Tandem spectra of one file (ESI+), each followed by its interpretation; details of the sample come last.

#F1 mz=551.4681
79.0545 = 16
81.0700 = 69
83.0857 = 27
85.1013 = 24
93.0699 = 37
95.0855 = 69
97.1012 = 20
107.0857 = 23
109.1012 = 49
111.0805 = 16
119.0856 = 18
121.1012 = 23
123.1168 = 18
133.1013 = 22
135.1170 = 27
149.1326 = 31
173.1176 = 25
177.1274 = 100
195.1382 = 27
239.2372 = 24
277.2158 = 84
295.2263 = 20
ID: Fragments: 277.2158 C18H29O2+, 177.1274 C12H17O+, 109.1012 C8H13+, 95.0855 C7H11+, 93.0699 C7H9+, 81.0700 C6H9+. Ion formula probably C34H63O5+. Estimated probability 0.68. Retention time: 6.1 min.

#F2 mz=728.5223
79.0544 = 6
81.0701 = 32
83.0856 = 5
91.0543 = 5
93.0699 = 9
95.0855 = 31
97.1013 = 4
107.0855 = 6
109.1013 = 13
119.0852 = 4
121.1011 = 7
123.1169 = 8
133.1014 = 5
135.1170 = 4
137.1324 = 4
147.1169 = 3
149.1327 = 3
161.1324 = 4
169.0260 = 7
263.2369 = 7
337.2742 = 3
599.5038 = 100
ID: Assigned ions: 599.5038 C39H67O4+, 95.0855 C7H11+, 81.0701 C6H9+. Likely CCCCCC=CCC=CCCCCCCCC(=O)OCC(COP(=O)(O)OC)OC(=O)CCCCCCCC=CCC=CCCCCC or a close isomer (C40H71O8P, [M+NH4]+). Class: Glycerophospholipids. Estimated probability 0.74. Retention time: 6.0 min.
Structure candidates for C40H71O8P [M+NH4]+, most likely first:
CCCCCC=CCC=CCCCCCCCC(=O)OCC(COP(=O)(O)OC)OC(=O)CCCCCCCC=CCC=CCCCCC: 74%
CCC=CCC=CCC=CCCCCCCCCCC(=O)OC(COC(=O)CCCCCCCC=CCCCCCC)COP(=O)(O)OC: 3%
other: 23%

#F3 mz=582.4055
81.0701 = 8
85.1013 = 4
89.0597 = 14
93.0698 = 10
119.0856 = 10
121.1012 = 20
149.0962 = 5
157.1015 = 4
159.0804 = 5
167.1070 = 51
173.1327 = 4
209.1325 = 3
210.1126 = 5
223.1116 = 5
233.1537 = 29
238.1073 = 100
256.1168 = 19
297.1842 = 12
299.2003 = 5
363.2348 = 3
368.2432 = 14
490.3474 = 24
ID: Low-mass fragments fit 121.1012 C9H13+, 119.0856 C9H11+, 93.0698 C7H9+, 89.0597 C4H9O2+, 81.0701 C6H9+. Retention time: 5.9 min.

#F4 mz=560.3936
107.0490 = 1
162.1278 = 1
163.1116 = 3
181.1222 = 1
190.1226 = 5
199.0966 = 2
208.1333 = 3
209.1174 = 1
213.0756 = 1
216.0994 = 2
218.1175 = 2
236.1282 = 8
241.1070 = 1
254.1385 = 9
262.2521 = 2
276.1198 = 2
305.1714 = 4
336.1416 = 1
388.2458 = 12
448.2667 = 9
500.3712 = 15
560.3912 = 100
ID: Precursor loses C2H4O2 to 500.3712. Ion formula probably C31H55NNaO6+. Another ion of the same compound would help confirm this. Estimated probability 0.53. Retention time: 5.9 min.

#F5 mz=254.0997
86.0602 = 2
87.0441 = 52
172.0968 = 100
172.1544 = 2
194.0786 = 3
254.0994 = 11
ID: Tentatively 2-[acetyl(2-acetyloxyethyl)amino]ethyl acetate, CC(=O)OCCN(CCOC(C)=O)C(C)=O (C10H17NO5, [M+Na]+). Class: Carboxylic acids and derivatives. Estimated probability 0.65. Retention time: 5.9 min.
Structure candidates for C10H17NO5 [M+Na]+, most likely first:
2-[acetyl(2-acetyloxyethyl)amino]ethyl acetate, CC(=O)OCCN(CCOC(C)=O)C(C)=O: 65%
other: 35%

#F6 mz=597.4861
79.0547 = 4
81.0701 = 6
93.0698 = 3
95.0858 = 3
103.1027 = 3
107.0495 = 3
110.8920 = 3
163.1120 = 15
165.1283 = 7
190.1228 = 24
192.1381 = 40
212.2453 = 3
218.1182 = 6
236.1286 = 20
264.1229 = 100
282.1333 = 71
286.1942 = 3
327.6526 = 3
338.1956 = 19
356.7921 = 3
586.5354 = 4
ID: Low-mass fragments fit 165.1283 C11H17O+, 81.0701 C6H9+. Retention time: 6.2 min.

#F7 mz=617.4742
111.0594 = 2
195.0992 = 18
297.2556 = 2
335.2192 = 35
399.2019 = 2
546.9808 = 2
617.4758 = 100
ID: Ion formula probably C36H66NaO6+. This scan alone may not settle the call. Estimated probability 0.83. Retention time: 6.2 min.
Structure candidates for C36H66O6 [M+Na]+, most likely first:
CCCCCCCCC=CCCCCCCCC(=O)OC1CC(=O)OC(CCCCC(C)CC(C)(O)CCC(C)O)C1 (in silico): 5%
other: 95%

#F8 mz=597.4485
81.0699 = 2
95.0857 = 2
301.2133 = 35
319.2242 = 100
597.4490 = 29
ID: Ion formula probably C36H62NaO5+. This scan alone may not settle the call. Estimated probability 0.70. Retention time: 6.0 min.

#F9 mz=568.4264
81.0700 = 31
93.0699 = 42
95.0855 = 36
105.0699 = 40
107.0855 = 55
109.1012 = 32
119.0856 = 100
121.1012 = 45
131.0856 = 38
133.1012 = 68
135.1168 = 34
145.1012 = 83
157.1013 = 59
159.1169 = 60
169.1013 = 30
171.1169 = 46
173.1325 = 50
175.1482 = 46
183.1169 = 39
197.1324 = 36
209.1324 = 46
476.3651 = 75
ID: Low-mass fragments fit 173.1325 C13H17+, 171.1169 C13H15+, 159.1169 C12H15+, 157.1013 C12H13+, 145.1012 C11H13+, 133.1012 C10H13+, 119.0856 C9H11+, 107.0855 C8H11+. Candidate ion formulas, none certain: C38H54N3O+ (score 0.08, explains 100%). Retention time: 6.0 min.

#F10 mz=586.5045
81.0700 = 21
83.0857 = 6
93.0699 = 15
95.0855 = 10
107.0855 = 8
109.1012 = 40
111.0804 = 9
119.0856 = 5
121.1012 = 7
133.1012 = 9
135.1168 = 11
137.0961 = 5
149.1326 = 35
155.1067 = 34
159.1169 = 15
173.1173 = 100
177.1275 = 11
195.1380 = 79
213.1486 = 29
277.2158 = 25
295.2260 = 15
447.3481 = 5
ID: Likely formula C34H64O6 ([M+NH4]+, ion C34H68NO6+). Class: Fatty Acyls. This scan alone may not settle the call. Estimated probability 0.82. Retention time: 6.2 min.

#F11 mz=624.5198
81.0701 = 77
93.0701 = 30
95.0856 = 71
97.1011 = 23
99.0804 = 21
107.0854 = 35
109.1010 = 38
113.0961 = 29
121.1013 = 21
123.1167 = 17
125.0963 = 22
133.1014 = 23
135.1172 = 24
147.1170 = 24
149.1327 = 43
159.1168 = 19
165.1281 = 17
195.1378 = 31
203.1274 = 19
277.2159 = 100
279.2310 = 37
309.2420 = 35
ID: Likely formula C37H66O6 ([M+NH4]+, ion C37H70NO6+). Estimated probability 0.80. Retention time: 6.1 min.

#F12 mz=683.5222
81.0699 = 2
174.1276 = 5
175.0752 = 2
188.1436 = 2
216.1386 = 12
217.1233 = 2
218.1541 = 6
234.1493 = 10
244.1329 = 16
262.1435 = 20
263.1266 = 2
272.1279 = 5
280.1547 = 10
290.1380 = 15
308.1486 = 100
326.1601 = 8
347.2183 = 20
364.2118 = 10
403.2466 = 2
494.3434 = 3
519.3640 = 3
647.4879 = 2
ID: Main product ions: 347.2183 C16H31N2O6+, 308.1486 C16H22NO5+, 262.1435 C15H20NO3+. Ion formula probably C38H71N2O8+. Estimated probability 0.58. Retention time: 6.1 min.

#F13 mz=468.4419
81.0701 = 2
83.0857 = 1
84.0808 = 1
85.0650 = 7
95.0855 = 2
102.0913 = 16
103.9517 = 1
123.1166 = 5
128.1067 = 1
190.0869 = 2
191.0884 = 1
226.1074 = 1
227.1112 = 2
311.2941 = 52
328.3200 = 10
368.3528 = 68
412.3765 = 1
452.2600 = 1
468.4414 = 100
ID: Likely CCCCCCCCCCCCCCCCCC(=O)OCCN1C(C)(C)CC(O)CC1(C)C or a close isomer (C29H57NO3, [M+H]+). Class: Fatty Acyls. Estimated probability 0.71. Retention time: 5.9 min.
Structure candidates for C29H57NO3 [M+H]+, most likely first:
CCCCCCCCCCCCCCCCCC(=O)OCCN1C(C)(C)CC(O)CC1(C)C: 71%
other: 29%

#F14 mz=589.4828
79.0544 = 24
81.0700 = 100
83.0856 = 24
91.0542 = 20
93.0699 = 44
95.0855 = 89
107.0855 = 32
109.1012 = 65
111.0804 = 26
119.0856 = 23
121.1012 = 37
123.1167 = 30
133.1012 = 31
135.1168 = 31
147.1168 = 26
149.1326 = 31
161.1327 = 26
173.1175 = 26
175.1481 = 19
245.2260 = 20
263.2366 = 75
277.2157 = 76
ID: Low-mass fragments fit 149.1326 C11H17+, 133.1012 C10H13+, 121.1012 C9H13+, 109.1012 C8H13+, 107.0855 C8H11+, 95.0855 C7H11+, 93.0699 C7H9+, 81.0700 C6H9+. Candidate ion formulas, none certain: C37H65O5+ (score 0.84, explains 100%). Retention time: 6.2 min.

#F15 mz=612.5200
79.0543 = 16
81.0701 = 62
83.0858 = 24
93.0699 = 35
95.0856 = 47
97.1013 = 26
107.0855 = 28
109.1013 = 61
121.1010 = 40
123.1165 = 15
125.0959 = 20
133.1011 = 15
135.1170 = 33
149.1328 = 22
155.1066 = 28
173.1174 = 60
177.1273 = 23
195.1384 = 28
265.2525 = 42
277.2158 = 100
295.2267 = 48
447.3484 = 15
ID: Main product ions: 295.2267 C18H31O3+, 277.2158 C18H29O2+, 173.1174 C9H17O3+, 109.1013 C8H13+, 95.0856 C7H11+, 81.0701 C6H9+. Ion formula probably C36H70NO6+. Estimated probability 0.65. Retention time: 6.1 min.

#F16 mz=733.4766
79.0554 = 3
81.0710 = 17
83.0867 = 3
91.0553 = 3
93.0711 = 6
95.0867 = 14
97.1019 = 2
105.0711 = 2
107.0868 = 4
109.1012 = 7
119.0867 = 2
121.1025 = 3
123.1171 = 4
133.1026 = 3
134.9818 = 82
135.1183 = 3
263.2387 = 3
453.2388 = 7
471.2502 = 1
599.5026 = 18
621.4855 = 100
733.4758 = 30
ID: [M+Na]+ of C40H71O8P; a weak lead is CCCCCC=CCC=CCCCCCCCC(=O)OCC(COP(=O)(O)OC)OC(=O)CCCCCCCC=CCC=CCCCCC or something close to it. Class: Glycerophospholipids. Estimated probability 0.62. Retention time: 6.0 min.
Structure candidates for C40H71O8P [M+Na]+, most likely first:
CCCCCC=CCC=CCCCCCCCC(=O)OCC(COP(=O)(O)OC)OC(=O)CCCCCCCC=CCC=CCCCCC: 62%
CCC=CCC=CCC=CCCCCCCCCCC(=O)OC(COC(=O)CCCCCCCC=CCCCCCC)COP(=O)(O)OC: 4%
other: 34%

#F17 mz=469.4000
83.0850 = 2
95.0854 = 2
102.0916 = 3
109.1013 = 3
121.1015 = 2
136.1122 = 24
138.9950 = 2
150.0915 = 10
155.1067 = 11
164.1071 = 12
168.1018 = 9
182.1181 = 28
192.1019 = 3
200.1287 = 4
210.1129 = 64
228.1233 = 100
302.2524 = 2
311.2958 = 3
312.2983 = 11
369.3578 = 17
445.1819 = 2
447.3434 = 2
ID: Low-mass fragments fit 136.1122 C9H14N+. Candidate ion formulas, none certain: C27H53N2O4+ (score 0.59, explains 82%). Top candidate: [M+H]+ of C27H52N2O4. Retention time: 5.9 min.

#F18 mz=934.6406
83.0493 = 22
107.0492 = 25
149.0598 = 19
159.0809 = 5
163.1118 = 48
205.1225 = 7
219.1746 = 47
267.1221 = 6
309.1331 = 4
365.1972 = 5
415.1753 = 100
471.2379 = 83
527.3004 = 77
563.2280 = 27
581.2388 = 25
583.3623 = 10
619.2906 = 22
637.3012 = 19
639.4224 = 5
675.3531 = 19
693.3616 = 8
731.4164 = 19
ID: Main product ions: 581.2388 C32H37O10+, 527.3004 C31H43O7+, 471.2379 C27H35O7+, 415.1753 C23H27O7+, 219.1746 C15H23O+, 163.1118 C11H15O+. [M+NH4]+ of C56H84O10, probably CC(C)(C)c1cc(CCC(=O)OCC(CO)(COC(=O)CCc2cc(C(C)(C)C)c(O)c(C(C)(C)C)c2)COC(=O)CCc2cc(C(C)(C)C)c(O)c(C(C)(C)C)c2)cc(C(C)(C)C)c1O. Estimated probability 0.75. Retention time: 6.0 min.
Structure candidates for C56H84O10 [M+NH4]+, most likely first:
CC(C)(C)c1cc(CCC(=O)OCC(CO)(COC(=O)CCc2cc(C(C)(C)C)c(O)c(C(C)(C)C)c2)COC(=O)CCc2cc(C(C)(C)C)c(O)c(C(C)(C)C)c2)cc(C(C)(C)C)c1O: 75%
other: 25%

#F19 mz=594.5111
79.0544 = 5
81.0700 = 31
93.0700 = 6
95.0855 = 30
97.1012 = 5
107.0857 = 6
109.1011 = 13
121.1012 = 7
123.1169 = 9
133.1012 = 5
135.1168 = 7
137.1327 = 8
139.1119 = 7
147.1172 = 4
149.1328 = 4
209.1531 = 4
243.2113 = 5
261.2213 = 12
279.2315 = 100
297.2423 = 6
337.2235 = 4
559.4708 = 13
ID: Ion formula probably C36H68NO5+. Estimated probability 0.51. Retention time: 6.2 min.

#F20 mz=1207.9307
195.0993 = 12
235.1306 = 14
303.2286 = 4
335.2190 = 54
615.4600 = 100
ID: Ion formula probably C72H128NaO12+. Another ion of the same compound would help confirm this. Much of the strong signal is not assigned to this ion. Retention time: 6.0 min.

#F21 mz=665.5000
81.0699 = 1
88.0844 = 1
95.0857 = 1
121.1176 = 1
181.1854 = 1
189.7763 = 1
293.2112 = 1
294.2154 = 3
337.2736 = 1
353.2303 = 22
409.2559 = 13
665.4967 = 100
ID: Ion formula probably C37H70NaO8+. This scan alone may not settle the call. Estimated probability 0.70. Retention time: 6.1 min.

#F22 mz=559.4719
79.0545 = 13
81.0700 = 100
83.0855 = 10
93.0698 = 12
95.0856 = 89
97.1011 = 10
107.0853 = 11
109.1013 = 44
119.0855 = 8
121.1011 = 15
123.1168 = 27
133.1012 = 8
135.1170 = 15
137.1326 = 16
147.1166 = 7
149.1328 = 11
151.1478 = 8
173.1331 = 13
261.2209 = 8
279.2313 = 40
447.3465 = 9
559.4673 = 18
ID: Ion formula probably C36H63O4+. Estimated probability 0.82. Retention time: 6.2 min.

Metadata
Organism or sample type: Zea mays
Instrument: Q-Exactive
Preparation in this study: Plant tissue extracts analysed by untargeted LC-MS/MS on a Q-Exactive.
Treatment: uninoculated control
Time: time point T4
Material: seed
Study: Corn Time Laps II
Repository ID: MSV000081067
